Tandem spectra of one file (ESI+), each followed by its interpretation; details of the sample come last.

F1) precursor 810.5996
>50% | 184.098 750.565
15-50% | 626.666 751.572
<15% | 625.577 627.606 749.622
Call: Tentative composition C46H85NO8P+. Much of the strong signal is not assigned to this ion. RT = 1261 s

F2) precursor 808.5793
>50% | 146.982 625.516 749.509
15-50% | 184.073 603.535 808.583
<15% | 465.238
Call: Precursor loses C3H9N to 749.509. Fragment formulas: 749.509 C41H75NaO8P+, 603.535 C39H71O4+, 146.982 C2H5NaO4P+. Tentative composition C44H84NNaO8P+. (p = 0.64). RT = 1269 s

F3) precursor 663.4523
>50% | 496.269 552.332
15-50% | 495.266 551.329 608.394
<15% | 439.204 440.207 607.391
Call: Peaks explained: 551.329 C34H48O4P+, 495.266 C30H40O4P+, 439.204 C26H32O4P+. [M+H]+ of C42H63O4P, probably Tris(2,4-di-tert-butylphenyl)phosphate, CC(C)(C)c1ccc(OP(=O)(Oc2ccc(C(C)(C)C)cc2C(C)(C)C)Oc2ccc(C(C)(C)C)cc2C(C)(C)C)c(C(C)(C)C)c1. RT = 1272 s

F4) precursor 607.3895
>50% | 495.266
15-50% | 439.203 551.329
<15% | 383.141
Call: Precursor loses C4H8 to 551.329. Likely formula C38H55O4P ([M+H]+, ion C38H56O4P+). (p = 0.88). RT = 1276 s.
Possible structures for C38H55O4P [M+H]+ (probability): CC(C)(C)c1ccc(OP(=O)(Oc2ccc(C(C)(C)C)cc2C(C)(C)C)Oc2ccc(C(C)(C)C)cc2C(C)(C)C)cc1 (in silico) 16%; (2-tert-butylphenyl) bis(2,4-ditert-butylphenyl) phosphate, CC(C)(C)c1ccc(OP(=O)(Oc2ccccc2C(C)(C)C)Oc2ccc(C(C)(C)C)cc2C(C)(C)C)c(C(C)(C)C)c1 4%; something else 80%

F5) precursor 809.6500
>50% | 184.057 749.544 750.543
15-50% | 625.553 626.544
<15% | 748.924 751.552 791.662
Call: Tentative composition C47H90N2O6P+. This scan alone may not settle the call. Much of the strong signal is not assigned to this ion. RT = 1281 s

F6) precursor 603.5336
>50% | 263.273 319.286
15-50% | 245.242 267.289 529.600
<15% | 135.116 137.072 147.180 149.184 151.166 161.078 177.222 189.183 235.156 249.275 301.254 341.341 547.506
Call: Fragments: 547.506 C36H67O3+, 341.341 C22H45O2+, 301.254 C21H33O+, 263.273 C19H35+, 135.116 C10H15+. Tentative composition C39H71O4+. RT = 1282 s

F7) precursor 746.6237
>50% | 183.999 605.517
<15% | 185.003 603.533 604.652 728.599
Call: Tentative composition C42H86N2O6P+. What was isolated is the M+1 isotope of that ion. RT = 1284 s

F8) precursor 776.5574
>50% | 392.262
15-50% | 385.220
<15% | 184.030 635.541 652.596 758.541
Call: Tentative composition C45H79NO7P+. This scan alone may not settle the call. (p = 0.78). RT = 1301 s

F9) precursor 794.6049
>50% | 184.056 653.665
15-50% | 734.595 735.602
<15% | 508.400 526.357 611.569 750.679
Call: Tentative composition C46H85NO7P+. RT = 1303 s

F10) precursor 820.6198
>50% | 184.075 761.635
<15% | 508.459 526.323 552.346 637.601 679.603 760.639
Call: Tentative composition C48H87NO7P+. This scan alone may not settle the call. (p = 0.86). RT = 1303 s

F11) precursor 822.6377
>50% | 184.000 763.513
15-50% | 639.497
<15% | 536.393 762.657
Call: Likely formula C48H88NO7P ([M+H]+, ion C48H89NO7P+). This scan alone may not settle the call. (p = 0.74). RT = 1308 s

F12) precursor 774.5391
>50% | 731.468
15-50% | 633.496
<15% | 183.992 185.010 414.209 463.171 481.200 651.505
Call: Tentative composition C43H78NNaO7P+. This scan alone may not settle the call. Much of the strong signal is not assigned to this ion. RT = 1319 s

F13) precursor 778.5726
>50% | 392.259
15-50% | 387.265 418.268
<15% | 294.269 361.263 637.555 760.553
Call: Likely formula C45H80NO7P ([M+H]+, ion C45H81NO7P+). This scan alone may not settle the call. (p = 0.81). RT = 1319 s

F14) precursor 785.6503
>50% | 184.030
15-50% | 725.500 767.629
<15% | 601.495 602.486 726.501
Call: Likely the lipid SM 40:2;O2 (C45H89N2O6P, [M+H]+). (p = 0.84). RT = 1322 s

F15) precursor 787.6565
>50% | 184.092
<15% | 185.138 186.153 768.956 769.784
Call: Tentative composition C45H90N2O6P+. What was isolated is the M+2 isotope of that ion. RT = 1325 s

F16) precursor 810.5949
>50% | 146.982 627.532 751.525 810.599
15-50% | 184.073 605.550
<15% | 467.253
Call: Tentative composition C44H86NNaO8P+. This scan alone may not settle the call. (p = 0.87). RT = 1331 s

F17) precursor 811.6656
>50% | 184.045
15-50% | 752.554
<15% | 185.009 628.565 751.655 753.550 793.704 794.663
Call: Tentative composition C45H93N2NaO6P+. This scan alone may not settle the call. RT = 1332 s

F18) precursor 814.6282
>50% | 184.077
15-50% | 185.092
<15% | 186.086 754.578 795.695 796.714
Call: Tentative composition C46H89NO8P+. This scan alone may not settle the call. RT = 1333 s

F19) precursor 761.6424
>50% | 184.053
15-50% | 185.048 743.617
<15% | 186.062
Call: Tentative composition C43H88N2O6P+. What was isolated is the M+2 isotope of that ion. RT = 1337 s

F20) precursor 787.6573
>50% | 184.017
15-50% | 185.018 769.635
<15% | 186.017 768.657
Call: Tentative composition C45H90N2O6P+. What was isolated is the M+2 isotope of that ion. RT = 1346 s

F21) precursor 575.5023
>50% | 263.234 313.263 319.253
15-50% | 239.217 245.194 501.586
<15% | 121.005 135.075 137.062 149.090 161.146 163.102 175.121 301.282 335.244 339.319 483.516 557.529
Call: The ion is C37H67O4+. This scan alone may not settle the call. Much of the strong signal is not assigned to this ion. RT = 1347 s

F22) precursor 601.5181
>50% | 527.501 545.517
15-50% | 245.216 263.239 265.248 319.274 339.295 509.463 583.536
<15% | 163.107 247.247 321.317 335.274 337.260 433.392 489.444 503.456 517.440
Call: Tentative composition C39H69O4+. Much of the strong signal is not assigned to this ion. RT = 1351 s

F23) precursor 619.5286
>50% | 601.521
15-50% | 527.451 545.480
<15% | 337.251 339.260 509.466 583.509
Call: Likely formula C39H70O5 ([M+H]+, ion C39H71O5+). This scan alone may not settle the call. (p = 0.79). RT = 1353 s

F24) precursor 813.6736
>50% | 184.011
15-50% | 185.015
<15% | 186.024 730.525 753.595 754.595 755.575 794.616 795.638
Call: Tentative composition C47H92N2O6P+. What was isolated is the M+2 isotope of that ion. RT = 1353 s

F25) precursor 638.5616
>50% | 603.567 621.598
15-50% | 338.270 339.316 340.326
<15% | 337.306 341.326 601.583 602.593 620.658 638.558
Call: Tentative composition C39H74NO5+. What was isolated is the M+2 isotope of that ion. RT = 1353 s

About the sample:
Organism: Homo sapiens
Instrument: LTQ Velos ETD
Method: LC-MS/MS lipidomics positive mode
Material: blood plasma
Clinical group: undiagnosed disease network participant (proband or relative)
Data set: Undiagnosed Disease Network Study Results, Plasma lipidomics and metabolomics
